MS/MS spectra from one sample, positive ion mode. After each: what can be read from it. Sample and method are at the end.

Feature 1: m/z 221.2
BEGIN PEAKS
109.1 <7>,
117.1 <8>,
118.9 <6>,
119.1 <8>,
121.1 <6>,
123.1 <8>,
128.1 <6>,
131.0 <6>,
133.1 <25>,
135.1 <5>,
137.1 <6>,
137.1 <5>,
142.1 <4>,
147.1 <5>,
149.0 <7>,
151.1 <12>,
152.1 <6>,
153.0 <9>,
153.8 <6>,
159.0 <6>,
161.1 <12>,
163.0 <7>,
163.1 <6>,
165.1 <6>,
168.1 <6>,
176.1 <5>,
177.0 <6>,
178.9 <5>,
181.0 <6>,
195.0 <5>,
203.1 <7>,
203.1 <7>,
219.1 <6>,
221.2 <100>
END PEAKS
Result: Best ion formula, uncertain: C12H22NaO2+. It comes off at 229 s.

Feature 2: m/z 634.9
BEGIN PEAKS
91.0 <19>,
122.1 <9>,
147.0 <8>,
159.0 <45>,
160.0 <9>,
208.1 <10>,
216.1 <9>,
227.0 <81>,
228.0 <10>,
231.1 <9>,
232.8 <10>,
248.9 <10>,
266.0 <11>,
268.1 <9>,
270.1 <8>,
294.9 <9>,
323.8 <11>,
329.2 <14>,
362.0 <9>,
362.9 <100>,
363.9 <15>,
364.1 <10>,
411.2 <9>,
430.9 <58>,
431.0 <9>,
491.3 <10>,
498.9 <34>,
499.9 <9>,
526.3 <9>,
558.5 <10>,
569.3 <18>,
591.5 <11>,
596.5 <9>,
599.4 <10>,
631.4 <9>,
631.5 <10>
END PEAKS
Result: Reads as inorganic or metal-containing ion. It comes off at 699 s.

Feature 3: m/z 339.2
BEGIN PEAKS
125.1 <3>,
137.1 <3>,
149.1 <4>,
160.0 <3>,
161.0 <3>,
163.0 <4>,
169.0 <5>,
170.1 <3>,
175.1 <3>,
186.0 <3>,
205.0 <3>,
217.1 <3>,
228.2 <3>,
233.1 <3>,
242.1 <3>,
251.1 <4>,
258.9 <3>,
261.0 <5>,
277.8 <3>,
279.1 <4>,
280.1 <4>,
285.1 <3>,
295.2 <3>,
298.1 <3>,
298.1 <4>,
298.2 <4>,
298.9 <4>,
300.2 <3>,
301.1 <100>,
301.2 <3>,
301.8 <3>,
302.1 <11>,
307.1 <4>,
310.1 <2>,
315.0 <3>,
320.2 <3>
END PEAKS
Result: Best ion formula, uncertain: C22H24N2Na+. Another ion of the same compound would help confirm this. It comes off at 374 s.

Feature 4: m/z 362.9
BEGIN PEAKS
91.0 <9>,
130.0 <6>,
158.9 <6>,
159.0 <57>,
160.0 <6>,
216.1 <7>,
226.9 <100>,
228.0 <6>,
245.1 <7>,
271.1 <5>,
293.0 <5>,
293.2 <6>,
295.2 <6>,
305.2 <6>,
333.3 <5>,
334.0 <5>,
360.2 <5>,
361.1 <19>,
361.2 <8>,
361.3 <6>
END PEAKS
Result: Reads as inorganic or metal-containing ion. It comes off at 671 s.

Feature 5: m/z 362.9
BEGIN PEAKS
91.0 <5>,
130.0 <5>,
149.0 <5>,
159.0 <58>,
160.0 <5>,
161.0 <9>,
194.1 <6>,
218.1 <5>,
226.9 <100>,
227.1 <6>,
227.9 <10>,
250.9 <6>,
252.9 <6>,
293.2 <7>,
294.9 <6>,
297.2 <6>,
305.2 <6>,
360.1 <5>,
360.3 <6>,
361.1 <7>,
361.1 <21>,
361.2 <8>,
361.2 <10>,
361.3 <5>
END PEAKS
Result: Reads as inorganic or metal-containing ion. It comes off at 641 s.

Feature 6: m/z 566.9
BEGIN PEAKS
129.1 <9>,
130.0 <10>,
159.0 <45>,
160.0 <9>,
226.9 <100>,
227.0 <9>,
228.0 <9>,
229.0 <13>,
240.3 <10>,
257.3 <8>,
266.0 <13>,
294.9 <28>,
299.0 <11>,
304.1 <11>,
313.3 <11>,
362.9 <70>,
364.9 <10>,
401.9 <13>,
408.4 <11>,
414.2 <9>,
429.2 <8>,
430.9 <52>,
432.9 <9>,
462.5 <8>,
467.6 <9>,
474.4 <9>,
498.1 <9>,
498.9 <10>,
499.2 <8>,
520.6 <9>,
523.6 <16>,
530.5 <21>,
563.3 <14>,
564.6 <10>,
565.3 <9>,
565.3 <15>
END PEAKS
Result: Reads as inorganic or metal-containing ion. This scan alone may not settle the call. It comes off at 736 s.

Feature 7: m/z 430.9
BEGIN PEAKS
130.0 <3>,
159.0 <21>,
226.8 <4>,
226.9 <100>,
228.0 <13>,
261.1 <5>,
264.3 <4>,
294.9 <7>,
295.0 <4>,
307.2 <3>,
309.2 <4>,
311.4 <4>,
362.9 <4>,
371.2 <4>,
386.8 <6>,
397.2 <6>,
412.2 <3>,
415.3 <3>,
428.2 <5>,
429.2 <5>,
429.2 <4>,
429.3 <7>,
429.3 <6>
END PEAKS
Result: Reads as inorganic or metal-containing ion. It comes off at 738 s.

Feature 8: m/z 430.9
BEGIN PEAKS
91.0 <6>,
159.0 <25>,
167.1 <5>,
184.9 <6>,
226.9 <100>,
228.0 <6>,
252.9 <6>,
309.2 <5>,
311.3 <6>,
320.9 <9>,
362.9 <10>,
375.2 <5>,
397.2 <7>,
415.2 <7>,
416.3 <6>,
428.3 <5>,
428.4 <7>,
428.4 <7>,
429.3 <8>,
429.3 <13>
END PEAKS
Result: Reads as inorganic or metal-containing ion. It comes off at 644 s.

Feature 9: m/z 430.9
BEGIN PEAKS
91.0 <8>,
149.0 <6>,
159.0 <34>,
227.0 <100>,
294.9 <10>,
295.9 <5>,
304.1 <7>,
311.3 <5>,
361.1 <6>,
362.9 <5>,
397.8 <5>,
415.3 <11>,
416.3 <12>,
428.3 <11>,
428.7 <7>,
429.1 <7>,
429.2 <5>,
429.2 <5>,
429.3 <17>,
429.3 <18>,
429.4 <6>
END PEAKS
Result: Reads as inorganic or metal-containing ion. It comes off at 737 s.

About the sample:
Organism: Cyanobacteria
Mass spectrometer: maXis
Preparation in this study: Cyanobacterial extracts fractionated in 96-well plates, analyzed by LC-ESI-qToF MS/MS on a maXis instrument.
Sample: method: LC-ESI-qToF MS/MS, maXis
Study: Cyanobacteria
MassIVE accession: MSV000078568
